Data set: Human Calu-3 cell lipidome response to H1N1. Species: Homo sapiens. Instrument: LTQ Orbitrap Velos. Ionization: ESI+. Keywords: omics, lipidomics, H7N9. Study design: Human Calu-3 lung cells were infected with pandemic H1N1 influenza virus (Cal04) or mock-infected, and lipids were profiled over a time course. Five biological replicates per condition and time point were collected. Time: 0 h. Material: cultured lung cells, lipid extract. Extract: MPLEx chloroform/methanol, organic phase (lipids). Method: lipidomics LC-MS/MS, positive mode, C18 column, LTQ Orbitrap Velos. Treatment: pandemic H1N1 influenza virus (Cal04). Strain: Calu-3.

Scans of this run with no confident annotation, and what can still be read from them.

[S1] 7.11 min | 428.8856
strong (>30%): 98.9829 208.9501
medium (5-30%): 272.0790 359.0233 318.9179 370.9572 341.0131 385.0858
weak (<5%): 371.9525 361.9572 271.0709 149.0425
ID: Likely inorganic or metal-containing ion. Estimated probability 0.80.

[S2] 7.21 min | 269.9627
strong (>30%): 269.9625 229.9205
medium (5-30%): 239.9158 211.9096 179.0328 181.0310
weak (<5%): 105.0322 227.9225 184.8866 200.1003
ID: Likely inorganic or metal-containing ion. Estimated probability 0.80.

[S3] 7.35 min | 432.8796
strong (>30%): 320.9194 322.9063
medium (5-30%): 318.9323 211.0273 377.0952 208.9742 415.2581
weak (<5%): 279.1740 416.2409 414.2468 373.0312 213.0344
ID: Likely inorganic or metal-containing ion. A better scan would help confirm this. Estimated probability 0.77.

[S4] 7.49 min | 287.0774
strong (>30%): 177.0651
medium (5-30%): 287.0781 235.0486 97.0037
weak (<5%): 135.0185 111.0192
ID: Ranked ion formulas (unconfirmed): C13H11N4O4+ (75% of fragment height). Top candidate: [M+H]+ of C13H10N4O4. If C13H11N4O4+: assigned ions: 177.0651 C9H9N2O2+, 97.0037 C3HN2O2+.

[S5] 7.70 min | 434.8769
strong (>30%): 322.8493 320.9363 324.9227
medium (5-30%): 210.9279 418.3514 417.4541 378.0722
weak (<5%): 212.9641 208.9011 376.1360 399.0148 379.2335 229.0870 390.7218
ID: Likely inorganic or metal-containing ion. A better scan would help confirm this. Estimated probability 0.78.

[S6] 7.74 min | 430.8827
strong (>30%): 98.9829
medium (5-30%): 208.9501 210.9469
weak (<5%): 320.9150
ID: Likely inorganic or metal-containing ion. Estimated probability 0.80.

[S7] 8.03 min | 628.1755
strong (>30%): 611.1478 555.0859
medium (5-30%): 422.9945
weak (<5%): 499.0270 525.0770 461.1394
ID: Ranked ion formulas (unconfirmed): C29H30N3O13+ (80% of fragment height); C27H32F2N3O10S+ (87% of fragment height). Mass differences fit NH3 to 611.1478.

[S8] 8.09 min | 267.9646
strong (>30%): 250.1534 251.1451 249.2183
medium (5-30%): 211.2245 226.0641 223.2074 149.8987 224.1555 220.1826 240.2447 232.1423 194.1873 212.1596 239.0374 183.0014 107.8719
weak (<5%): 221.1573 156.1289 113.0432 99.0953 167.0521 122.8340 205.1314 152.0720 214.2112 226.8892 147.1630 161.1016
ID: Likely inorganic or metal-containing ion. A better scan would help confirm this. Estimated probability 0.78.

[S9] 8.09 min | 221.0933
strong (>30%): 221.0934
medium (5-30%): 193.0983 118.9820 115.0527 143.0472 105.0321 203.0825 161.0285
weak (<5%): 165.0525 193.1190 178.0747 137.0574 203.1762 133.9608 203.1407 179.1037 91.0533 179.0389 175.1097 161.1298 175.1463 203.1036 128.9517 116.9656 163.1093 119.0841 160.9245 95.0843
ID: Mass differences fit H2O to 203.0825, CO to 193.0983, C6H6 to 143.0472.

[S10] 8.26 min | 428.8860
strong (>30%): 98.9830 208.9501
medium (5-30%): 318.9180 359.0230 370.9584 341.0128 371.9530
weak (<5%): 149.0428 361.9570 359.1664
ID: Likely inorganic or metal-containing ion. Estimated probability 0.80.

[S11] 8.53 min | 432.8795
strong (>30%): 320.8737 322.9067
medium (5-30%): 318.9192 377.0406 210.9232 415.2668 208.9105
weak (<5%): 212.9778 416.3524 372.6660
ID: Likely inorganic or metal-containing ion. Estimated probability 0.80.

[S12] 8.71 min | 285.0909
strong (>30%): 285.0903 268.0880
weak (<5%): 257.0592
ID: Ranked ion formulas (unconfirmed): C20H13O2+ (79% of fragment height); C12H17N2O4S+ (85% of fragment height). Top candidate: [M+H]+ of C20H12O2.

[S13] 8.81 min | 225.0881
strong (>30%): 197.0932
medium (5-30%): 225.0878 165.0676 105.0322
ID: Ranked ion formulas (unconfirmed): C8H18O5P+ (70% of fragment height). Mass differences fit CO to 197.0932, C2H4O2 to 165.0676.

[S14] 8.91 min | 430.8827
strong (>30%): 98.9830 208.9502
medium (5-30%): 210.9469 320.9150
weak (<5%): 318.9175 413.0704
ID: Likely inorganic or metal-containing ion. Estimated probability 0.80.

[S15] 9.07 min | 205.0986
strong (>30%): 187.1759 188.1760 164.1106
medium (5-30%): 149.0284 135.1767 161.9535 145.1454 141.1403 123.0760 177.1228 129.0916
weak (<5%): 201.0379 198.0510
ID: Small ions: 129.0916 C7H13O2+.

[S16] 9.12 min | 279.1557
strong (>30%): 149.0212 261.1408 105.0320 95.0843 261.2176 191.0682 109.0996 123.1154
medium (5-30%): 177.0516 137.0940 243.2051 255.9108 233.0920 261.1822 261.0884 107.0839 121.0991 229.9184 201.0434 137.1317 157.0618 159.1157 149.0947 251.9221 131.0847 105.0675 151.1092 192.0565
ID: Small ions: 137.1317 C10H17+.

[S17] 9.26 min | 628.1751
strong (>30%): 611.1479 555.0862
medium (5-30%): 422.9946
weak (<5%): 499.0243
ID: Ranked ion formulas (unconfirmed): C29H30N3O13+ (100% of fragment height); C33H30N3O8S+ (100% of fragment height). Mass differences fit NH3 to 611.1479.

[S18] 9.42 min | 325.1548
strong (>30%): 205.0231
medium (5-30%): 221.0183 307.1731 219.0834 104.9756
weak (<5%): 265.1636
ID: Ion formula probably C19H21N2O3+. A better scan would help confirm this. Much of the strong signal is not assigned to this ion.

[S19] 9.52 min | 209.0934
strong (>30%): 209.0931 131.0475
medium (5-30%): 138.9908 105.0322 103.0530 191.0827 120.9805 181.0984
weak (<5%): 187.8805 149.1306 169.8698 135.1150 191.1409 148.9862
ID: Ranked ion formulas (unconfirmed): C13H14NaO+ (34% of fragment height). Mass differences fit C6H6 to 131.0475.
